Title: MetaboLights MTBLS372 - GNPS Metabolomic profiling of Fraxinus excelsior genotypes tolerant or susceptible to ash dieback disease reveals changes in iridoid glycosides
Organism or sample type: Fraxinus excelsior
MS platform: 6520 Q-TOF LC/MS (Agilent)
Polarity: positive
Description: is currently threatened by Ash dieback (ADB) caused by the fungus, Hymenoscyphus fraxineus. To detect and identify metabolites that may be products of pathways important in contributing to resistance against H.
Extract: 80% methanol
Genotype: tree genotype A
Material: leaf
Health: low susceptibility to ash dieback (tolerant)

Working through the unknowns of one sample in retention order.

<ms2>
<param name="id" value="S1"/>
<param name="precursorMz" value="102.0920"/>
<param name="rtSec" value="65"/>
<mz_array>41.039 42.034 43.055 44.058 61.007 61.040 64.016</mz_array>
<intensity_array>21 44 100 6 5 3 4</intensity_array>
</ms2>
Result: Ion formula probably C5H12NO+.
Peaks: 41.039 = C3H5+ loss of C2H7NO; 42.034 = C2H4N+ loss of C3H8O; 43.055 = C3H7+ loss of C2H5NO

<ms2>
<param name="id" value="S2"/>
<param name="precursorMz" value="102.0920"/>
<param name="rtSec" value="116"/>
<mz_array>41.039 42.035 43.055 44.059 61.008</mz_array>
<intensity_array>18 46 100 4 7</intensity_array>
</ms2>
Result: Ion formula probably C5H12NO+.
Peaks: 41.039 = C3H5+ loss of C2H7NO; 43.055 = C3H7+ loss of C2H5NO

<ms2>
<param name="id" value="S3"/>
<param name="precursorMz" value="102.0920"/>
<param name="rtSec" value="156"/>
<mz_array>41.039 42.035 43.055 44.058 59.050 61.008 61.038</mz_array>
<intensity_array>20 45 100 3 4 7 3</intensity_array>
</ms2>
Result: Ion formula probably C5H12NO+.
Peaks: 41.039 = C3H5+ loss of C2H7NO; 42.035 = C2H4N+ loss of C3H8O; 43.055 = C3H7+ loss of C2H5NO

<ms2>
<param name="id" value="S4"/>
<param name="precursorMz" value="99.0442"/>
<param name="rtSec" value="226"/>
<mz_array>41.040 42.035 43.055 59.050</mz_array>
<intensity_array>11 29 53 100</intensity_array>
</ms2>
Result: Ion formula probably C5H7O2+. Another ion of the same compound would help confirm this.
Peaks: 43.055 = C3H7+ loss of C2O2

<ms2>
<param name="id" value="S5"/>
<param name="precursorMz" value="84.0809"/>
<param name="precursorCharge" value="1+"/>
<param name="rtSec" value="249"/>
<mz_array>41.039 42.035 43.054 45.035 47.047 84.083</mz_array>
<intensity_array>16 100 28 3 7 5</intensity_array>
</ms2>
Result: C5H10N+; most likely C5H9N as [M+H]+. No structure assigned. Class: Organonitrogen compounds.
Structure candidates for C5H9N [M+H]+, most likely first: Isovaleronitrile, CC(C)CC#N 0.20; something else 0.80
Peaks: 41.039 = C3H5+ loss of C2H5N; 42.035 = C2H4N+ loss of C3H6; 43.054 = C3H7+ loss of C2H3N

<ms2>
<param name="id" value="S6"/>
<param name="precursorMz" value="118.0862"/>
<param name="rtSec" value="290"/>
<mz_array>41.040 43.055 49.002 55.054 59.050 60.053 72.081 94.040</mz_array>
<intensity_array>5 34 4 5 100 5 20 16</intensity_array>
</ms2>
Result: Ion formula probably C5H12NO2+. This spectrum alone may not be enough to confirm it.
Peaks: 55.054 = C4H7+ loss of CH5NO2; 59.050 = C3H7O+ loss of C2H5NO; 72.081 = C4H10N+ loss of CH2O2

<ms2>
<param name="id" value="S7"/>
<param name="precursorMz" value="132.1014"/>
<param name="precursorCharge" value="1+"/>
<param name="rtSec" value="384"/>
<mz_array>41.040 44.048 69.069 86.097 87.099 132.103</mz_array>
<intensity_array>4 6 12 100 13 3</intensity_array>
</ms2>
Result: [M+H]+ of C6H13NO2; probably Leucine, CC(C)CC(N)C(=O)O or a near isomer. Class: Carboxylic acids and derivatives.
Structure candidates for C6H13NO2 [M+H]+, most likely first: Leucine, CC(C)CC(N)C(=O)O 0.71; something else 0.29
Peaks: 44.048 = C2H6N+ loss of C4H8O2; 69.069 = C5H9+ loss of CH5NO2; 86.097 = C5H12N+ loss of CH2O2; 132.103 = precursor

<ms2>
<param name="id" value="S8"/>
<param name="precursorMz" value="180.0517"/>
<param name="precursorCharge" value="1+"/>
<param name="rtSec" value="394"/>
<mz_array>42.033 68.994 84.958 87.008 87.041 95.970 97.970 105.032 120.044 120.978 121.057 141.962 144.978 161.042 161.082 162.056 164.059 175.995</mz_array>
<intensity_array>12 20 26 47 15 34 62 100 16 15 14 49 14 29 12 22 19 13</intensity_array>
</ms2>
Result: Ion formula probably C6H6N5O2+. Some main peaks are unassigned, so the spectrum may be mixed.

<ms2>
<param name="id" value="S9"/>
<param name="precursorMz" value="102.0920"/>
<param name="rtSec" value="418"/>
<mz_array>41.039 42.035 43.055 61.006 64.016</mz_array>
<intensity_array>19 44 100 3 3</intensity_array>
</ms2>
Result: Ion formula probably C5H12NO+.
Peaks: 41.039 = C3H5+ loss of C2H7NO; 42.035 = C2H4N+ loss of C3H8O; 43.055 = C3H7+ loss of C2H5NO

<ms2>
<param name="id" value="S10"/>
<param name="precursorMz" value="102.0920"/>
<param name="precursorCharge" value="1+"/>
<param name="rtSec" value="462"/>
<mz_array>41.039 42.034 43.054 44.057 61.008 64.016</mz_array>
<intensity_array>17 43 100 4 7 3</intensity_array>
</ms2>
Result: Ion formula probably C5H12NO+.
Peaks: 41.039 = C3H5+ loss of C2H7NO; 42.034 = C2H4N+ loss of C3H8O; 43.054 = C3H7+ loss of C2H5NO

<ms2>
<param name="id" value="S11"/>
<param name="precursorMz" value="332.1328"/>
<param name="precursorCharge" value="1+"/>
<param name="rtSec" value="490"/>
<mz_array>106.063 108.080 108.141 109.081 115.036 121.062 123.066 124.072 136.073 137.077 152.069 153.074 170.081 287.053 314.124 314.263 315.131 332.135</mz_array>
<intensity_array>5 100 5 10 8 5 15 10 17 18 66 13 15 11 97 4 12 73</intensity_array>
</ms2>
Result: [M+H]+ of C14H21NO8; a weak lead is Pyridoxine + O-Hex, Cc1ncc(COC2OC(CO)C(O)C(O)C2O)c(CO)c1O or something close to it. Class: Pyridines and derivatives.
Structure candidates for C14H21NO8 [M+H]+, most likely first: Pyridoxine + O-Hex, Cc1ncc(COC2OC(CO)C(O)C(O)C2O)c(CO)c1O 0.23; Cc1ncc(COCC2OC(O)C(O)C(O)C2O)c(CO)c1O 0.06; Cc1ncc(COC2(CO)OC(CO)C(O)C2O)c(CO)c1O 0.04; something else 0.67
Peaks: 108.080 = C7H10N+; 123.066 = C4H11O4+; 152.069 = C8H10NO2+; 170.081 = C8H12NO3+; 314.124 = C14H20NO7+ loss of H2O; 315.131 = C14H21NO7+•; 332.135 = precursor

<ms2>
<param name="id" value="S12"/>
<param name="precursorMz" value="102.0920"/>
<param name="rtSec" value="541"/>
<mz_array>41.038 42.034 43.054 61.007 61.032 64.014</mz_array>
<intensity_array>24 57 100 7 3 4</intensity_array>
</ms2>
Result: Ion formula probably C5H12NO+.
Peaks: 41.038 = C3H5+ loss of C2H7NO; 42.034 = C2H4N+ loss of C3H8O; 43.054 = C3H7+ loss of C2H5NO

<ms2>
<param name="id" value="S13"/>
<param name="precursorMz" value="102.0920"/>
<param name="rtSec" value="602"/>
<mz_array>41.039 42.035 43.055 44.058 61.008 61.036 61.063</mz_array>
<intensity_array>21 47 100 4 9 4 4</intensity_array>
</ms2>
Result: Ion formula probably C5H12NO+.
Peaks: 41.039 = C3H5+ loss of C2H7NO; 42.035 = C2H4N+ loss of C3H8O; 43.055 = C3H7+ loss of C2H5NO

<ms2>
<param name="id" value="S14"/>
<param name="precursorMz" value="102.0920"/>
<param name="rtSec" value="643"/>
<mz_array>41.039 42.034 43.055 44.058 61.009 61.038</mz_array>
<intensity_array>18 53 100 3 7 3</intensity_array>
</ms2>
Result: Ion formula probably C5H12NO+.
Peaks: 41.039 = C3H5+ loss of C2H7NO; 42.034 = C2H4N+ loss of C3H8O; 43.055 = C3H7+ loss of C2H5NO

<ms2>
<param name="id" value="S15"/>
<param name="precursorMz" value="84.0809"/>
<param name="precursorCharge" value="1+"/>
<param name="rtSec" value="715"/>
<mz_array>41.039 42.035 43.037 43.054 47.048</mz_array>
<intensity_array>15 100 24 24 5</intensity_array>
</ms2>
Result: C5H10N+; most likely C5H9N as [M+H]+. No structure assigned. Class: Organonitrogen compounds.
Structure candidates for C5H9N [M+H]+, most likely first: Isovaleronitrile, CC(C)CC#N 0.20; something else 0.80
Peaks: 41.039 = C3H5+ loss of C2H5N; 42.035 = C2H4N+ loss of C3H6; 43.054 = C3H7+ loss of C2H3N

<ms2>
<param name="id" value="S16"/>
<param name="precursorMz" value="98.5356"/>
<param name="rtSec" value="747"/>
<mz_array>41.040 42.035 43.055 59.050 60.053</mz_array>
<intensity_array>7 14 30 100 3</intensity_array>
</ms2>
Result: Unassigned.

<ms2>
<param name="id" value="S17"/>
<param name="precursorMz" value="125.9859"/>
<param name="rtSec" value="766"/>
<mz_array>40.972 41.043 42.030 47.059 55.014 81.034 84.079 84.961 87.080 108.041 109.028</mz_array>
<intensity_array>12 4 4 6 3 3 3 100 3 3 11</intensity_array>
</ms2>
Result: Probably not a sample metabolite as such: calcium adduct ion, CaC3H4NO2+.

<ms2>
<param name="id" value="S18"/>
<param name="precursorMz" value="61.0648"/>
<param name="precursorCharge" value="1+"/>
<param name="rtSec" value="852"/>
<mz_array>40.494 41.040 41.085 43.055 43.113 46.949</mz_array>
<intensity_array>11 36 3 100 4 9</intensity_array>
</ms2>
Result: C3H9O+; most likely C3H8O as [M+H]+. No structure assigned.
Structure candidates for C3H8O [M+H]+, most likely first: Methoxyethane, CCOC 0.30; propan-2-ol, CC(C)O 0.13; 1-propanol, CCCO 0.06; something else 0.51
Peaks: 43.055 = C3H7+ loss of H2O

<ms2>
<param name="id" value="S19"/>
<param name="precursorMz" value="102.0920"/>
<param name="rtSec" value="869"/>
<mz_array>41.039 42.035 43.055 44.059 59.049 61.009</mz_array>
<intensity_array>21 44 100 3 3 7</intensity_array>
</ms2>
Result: Ion formula probably C5H12NO+.
Peaks: 41.039 = C3H5+ loss of C2H7NO; 43.055 = C3H7+ loss of C2H5NO

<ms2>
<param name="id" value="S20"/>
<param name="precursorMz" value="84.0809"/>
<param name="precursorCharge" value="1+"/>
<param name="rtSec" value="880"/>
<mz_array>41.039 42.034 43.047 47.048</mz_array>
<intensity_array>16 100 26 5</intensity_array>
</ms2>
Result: C5H10N+; most likely C5H9N as [M+H]+. No structure assigned. Class: Organonitrogen compounds.
Structure candidates for C5H9N [M+H]+, most likely first: Isovaleronitrile, CC(C)CC#N 0.20; something else 0.80
Peaks: 41.039 = C3H5+ loss of C2H5N; 42.034 = C2H4N+ loss of C3H6

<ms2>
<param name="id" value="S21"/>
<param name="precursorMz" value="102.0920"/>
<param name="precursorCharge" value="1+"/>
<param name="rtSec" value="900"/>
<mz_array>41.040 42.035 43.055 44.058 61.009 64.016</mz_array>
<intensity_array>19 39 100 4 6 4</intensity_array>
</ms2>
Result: Ion formula probably C5H12NO+.
Peaks: 42.035 = C2H4N+ loss of C3H8O; 43.055 = C3H7+ loss of C2H5NO

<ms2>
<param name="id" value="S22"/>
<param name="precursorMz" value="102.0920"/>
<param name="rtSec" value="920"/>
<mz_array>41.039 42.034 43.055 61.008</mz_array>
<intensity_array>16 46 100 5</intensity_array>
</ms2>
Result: Ion formula probably C5H12NO+.
Peaks: 41.039 = C3H5+ loss of C2H7NO; 42.034 = C2H4N+ loss of C3H8O; 43.055 = C3H7+ loss of C2H5NO

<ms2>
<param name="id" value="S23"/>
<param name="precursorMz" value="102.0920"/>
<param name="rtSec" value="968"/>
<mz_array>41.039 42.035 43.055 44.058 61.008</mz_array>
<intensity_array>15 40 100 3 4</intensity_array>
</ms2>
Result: Ion formula probably C5H12NO+.
Peaks: 41.039 = C3H5+ loss of C2H7NO; 42.035 = C2H4N+ loss of C3H8O; 43.055 = C3H7+ loss of C2H5NO

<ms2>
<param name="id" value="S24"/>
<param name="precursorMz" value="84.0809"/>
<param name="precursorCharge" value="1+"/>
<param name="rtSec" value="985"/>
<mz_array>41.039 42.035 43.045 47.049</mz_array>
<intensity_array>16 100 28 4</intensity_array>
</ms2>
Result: Ion formula probably C5H10N+. Another ion of the same compound would help confirm this.

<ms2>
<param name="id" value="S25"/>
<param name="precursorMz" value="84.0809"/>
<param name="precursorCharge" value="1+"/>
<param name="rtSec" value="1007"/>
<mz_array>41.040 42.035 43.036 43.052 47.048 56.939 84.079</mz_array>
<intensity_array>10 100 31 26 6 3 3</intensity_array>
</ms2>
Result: Ion formula probably C5H10N+. Another ion of the same compound would help confirm this.
